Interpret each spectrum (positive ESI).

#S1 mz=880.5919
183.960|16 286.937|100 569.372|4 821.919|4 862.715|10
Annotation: Best ion formula, uncertain: C45H87NO13P+. Another ion of the same compound would help confirm this. Some main peaks are unassigned, so the spectrum may be mixed. Observed at 49.4 min.

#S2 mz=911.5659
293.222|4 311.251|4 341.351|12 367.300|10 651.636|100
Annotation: The ion is C49H84O13P+. This scan alone may not settle the call. Some main peaks are unassigned, so the spectrum may be mixed. Observed at 49.5 min.

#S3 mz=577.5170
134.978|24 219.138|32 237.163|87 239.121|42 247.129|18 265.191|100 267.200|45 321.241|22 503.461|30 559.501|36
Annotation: The ion is C37H69O4+. This scan alone may not settle the call. Observed at 49.5 min.

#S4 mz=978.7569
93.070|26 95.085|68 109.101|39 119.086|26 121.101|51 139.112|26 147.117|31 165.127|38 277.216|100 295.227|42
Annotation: Likely formula C57H100O11 ([M+NH4]+, ion C57H104NO11+). Likely class: Glycerolipids. Observed at 49.5 min.
Fragment ions: m/z 93.070 C7H9+; m/z 95.085 C7H11+; m/z 109.101 C8H13+; m/z 119.086 C9H11+; m/z 121.101 C9H13+; m/z 139.112 C9H15O+; m/z 147.117 C11H15+; m/z 165.127 C11H17O+; m/z 277.216 C18H29O2+; m/z 295.227 C18H31O3+

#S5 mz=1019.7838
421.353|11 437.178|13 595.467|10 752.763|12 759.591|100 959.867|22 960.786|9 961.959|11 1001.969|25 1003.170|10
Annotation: Best ion formula, uncertain: C59H107N2O11+. Another ion of the same compound would help confirm this. Observed at 49.6 min.
Fragment ions: m/z 421.353 C23H49O6+; m/z 437.178 C17H29N2O11+; m/z 595.467 C34H63N2O6+; m/z 752.763 C52H98NO+; m/z 759.591 C45H79N2O7+; m/z 960.786 C58H106NO9+

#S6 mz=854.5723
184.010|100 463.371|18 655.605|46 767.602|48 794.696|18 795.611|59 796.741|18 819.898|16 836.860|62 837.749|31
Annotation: Best ion formula, uncertain: C43H85NO13P+. This scan alone may not settle the call. Observed at 49.6 min.

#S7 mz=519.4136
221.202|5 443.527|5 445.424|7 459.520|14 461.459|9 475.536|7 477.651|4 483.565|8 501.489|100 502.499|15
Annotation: Best ion formula, uncertain: C31H55N2O4+. This scan alone may not settle the call. Observed at 49.7 min.

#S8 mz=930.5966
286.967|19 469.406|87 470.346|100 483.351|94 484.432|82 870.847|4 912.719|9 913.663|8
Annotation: Best ion formula, uncertain: C49H87NO13P+. What was isolated is the M+2 isotope of that ion. Observed at 49.7 min.

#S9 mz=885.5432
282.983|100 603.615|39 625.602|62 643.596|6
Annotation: The ion is C45H83NaO13P+. This scan alone may not settle the call. Observed at 49.8 min.

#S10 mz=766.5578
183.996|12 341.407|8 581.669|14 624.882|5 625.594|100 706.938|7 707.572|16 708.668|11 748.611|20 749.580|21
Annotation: Best ion formula, uncertain: C40H81NO10P+. Likely class: Glycerophospholipids. Observed at 49.8 min.

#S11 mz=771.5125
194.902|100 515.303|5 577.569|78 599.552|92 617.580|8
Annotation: Best ion formula, uncertain: C42H76O10P+. This scan alone may not settle the call. Some main peaks are unassigned, so the spectrum may be mixed. Observed at 49.9 min.

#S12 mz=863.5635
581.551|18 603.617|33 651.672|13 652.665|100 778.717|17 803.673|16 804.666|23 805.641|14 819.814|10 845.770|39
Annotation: Best ion formula, uncertain: C45H84O13P+. Another ion of the same compound would help confirm this. Some main peaks are unassigned, so the spectrum may be mixed. Observed at 49.9 min.

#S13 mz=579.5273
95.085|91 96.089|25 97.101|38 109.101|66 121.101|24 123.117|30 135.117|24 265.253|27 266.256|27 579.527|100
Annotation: By mass alone: 135.117 C10H15+, 123.117 C9H15+, 121.101 C9H13+, 109.101 C8H13+, 97.101 C7H13+, 95.085 C7H11+. Observed at 50.0 min.

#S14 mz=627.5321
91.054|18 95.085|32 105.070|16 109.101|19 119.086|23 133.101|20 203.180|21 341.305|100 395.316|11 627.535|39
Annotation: Best ion formula, uncertain: C41H71O4+. Observed at 50.1 min.
Fragment ions: m/z 91.054 C7H7+; m/z 95.085 C7H11+; m/z 105.070 C8H9+; m/z 109.101 C8H13+; m/z 119.086 C9H11+; m/z 133.101 C10H13+; m/z 203.180 C15H23+; m/z 341.305 C21H41O3+; m/z 395.316 C24H43O4+; m/z 627.535 C41H71O4+ precursor

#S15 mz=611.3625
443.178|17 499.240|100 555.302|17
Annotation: Best ion formula, uncertain: C40H52O3P+. Likely class: Benzene and substituted derivatives. Observed at 50.1 min.
Possible structures for C40H51O3P [M+H]+ (probability): CC(C)(C)c1ccc(OP(Oc2ccc(-c3ccccc3)cc2)Oc2ccc(C(C)(C)C)cc2C(C)(C)C)c(C(C)(C)C)c1 (in silico), p=0.10; not listed, p=0.90
Fragment ions: m/z 443.178 C28H28O3P+; m/z 499.240 C32H36O3P+; m/z 555.302 C36H44O3P+

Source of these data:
Source: Homo sapiens
MS platform: LTQ Orbitrap Velos
Study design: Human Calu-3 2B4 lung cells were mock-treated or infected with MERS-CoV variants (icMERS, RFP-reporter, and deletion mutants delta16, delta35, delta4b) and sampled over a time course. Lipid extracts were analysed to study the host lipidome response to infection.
Treatment: mock infection
Material: Calu-3 2B4 cells
Method: lipidomics, positive mode
Time: 12 hours
Project: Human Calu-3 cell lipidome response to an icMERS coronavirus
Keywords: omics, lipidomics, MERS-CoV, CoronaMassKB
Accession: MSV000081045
